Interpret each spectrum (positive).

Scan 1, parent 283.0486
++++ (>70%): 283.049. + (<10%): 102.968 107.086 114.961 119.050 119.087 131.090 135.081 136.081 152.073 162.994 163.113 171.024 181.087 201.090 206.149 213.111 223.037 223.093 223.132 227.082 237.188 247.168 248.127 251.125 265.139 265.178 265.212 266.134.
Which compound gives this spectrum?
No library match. No formula scored well. Small ions: 135.081 C9H11O+, 107.086 C8H11+. Observed at 0.5 min.

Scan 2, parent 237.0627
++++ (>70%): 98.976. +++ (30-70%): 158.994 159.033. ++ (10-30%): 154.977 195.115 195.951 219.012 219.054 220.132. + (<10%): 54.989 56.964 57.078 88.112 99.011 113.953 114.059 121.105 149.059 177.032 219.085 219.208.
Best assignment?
Likely metal adduct ion. (p = 0.56). Observed at 0.1 min.

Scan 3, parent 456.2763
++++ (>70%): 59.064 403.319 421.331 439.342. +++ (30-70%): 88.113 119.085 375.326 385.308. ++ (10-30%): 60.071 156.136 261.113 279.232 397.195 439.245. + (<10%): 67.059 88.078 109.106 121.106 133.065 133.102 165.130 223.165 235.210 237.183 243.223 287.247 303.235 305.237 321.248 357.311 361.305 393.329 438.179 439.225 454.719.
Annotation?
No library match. No formula scored well. Small ions: 133.102 C10H13+, 119.085 C9H11+. Observed at 0.9 min.

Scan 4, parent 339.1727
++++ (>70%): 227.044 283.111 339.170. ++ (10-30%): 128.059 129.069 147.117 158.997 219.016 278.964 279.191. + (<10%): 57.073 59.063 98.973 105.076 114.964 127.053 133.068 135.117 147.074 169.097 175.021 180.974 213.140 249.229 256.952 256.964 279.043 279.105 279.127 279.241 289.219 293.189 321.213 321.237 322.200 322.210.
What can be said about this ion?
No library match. No formula scored well. Losses from the precursor: C4H8 to 283.111. Small ions: 147.117 C11H15+, 135.117 C10H15+. Observed at 1.1 min.

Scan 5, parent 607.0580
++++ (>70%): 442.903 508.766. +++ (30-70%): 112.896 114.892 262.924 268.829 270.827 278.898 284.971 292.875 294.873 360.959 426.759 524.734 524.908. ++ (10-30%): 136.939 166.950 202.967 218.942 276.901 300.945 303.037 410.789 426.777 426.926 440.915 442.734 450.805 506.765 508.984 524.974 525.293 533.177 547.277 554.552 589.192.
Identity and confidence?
Likely inorganic or metal-containing ion. (p = 0.80). Observed at 0.3 min.

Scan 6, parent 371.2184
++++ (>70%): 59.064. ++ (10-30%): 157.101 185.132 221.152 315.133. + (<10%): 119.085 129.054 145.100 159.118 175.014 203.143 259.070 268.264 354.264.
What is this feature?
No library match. No formula scored well. Small ions: 159.118 C12H15+, 157.101 C12H13+, 119.085 C9H11+. Observed at 0.9 min.

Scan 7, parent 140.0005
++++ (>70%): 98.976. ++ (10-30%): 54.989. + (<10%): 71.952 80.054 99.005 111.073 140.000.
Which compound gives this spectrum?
Likely inorganic or metal-containing ion. (p = 0.80). Observed at 0.1 min.

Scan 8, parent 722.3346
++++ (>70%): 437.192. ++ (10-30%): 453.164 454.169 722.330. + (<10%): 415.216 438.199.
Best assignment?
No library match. Tentative formulas, best first: C36H52NO14+ 0.11. Observed at 0.6 min.

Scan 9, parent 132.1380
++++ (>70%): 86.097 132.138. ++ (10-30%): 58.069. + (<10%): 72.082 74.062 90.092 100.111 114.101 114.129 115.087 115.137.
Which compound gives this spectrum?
Best ion formula, uncertain: C7H18NO+. This spectrum alone may not be enough to confirm it. (p = 0.82). Observed at 0.2 min.
Peak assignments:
m/z 132.138 C7H18NO+ precursor
m/z 90.092 C4H12NO+
m/z 86.097 C5H12N+

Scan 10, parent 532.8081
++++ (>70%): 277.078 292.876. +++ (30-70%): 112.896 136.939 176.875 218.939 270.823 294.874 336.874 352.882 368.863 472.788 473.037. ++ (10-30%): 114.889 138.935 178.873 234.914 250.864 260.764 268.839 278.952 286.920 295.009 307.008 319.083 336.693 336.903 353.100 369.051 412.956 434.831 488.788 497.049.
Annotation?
Likely inorganic or metal-containing ion. (p = 0.65). Observed at 0.4 min.

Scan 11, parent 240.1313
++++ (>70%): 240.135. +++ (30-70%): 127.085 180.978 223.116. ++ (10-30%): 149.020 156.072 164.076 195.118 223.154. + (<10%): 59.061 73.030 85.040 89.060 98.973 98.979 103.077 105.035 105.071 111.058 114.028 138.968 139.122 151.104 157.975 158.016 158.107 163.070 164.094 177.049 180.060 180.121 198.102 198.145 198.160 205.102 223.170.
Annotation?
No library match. No formula scored well. Small ions: 89.060 C4H9O2+, 85.040 C3H5N2O+, 59.061 C2H7N2+. Possible markers: 89.060 (polyethylene glycol unit). Observed at 0.2 min.

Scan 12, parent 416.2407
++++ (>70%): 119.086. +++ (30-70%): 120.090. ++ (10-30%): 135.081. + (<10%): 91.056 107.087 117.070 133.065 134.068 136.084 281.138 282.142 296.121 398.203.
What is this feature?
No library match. No formula scored well. Small ions: 135.081 C9H11O+, 119.086 C9H11+. Observed at 0.7 min.

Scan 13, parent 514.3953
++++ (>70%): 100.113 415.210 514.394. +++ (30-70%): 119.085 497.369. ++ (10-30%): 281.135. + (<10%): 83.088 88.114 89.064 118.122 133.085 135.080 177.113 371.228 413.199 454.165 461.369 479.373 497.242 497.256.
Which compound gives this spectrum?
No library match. No formula scored well. Losses from the precursor: NH3 to 497.369. Small ions: 119.085 C9H11+, 118.122 C6H16NO+. Observed at 0.9 min.

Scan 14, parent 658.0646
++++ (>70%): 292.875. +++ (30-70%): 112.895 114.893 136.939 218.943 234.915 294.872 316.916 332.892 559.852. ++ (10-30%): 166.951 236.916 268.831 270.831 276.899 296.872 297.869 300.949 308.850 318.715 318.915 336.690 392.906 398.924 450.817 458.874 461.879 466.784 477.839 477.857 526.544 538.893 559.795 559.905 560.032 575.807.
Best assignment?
Likely inorganic or metal-containing ion. (p = 0.80). Observed at 0.4 min.

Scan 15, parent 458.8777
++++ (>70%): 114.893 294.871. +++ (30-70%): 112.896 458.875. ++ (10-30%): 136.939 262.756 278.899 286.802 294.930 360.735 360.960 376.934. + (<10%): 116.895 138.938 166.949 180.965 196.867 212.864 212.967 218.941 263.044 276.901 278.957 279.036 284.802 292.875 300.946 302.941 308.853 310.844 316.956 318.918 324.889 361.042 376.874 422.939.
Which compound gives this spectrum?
Likely inorganic or metal-containing ion. (p = 0.80). Observed at 0.4 min.

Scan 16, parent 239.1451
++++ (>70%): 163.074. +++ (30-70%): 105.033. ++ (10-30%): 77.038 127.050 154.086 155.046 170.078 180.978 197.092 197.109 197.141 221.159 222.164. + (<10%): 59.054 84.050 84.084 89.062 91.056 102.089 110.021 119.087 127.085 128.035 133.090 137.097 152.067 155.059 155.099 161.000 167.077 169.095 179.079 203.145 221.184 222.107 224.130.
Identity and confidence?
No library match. No formula scored well. Small ions: 137.097 C9H13O+. Observed at 0.1 min.

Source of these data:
Study design: Glioblastoma stem-like cells (GSC 8-11) were transduced with lentiviral shRNA against ACADM (two hairpins) or a scrambled control to see how lipid levels change when ACADM is knocked down. Each sample was split into four replicates for lipidomics.
This injection: run type: pooled QC
Title: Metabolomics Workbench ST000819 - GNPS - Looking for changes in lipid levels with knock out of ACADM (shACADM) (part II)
Keywords: Metabolomics Workbench, ST000819, MS analysis
Accession: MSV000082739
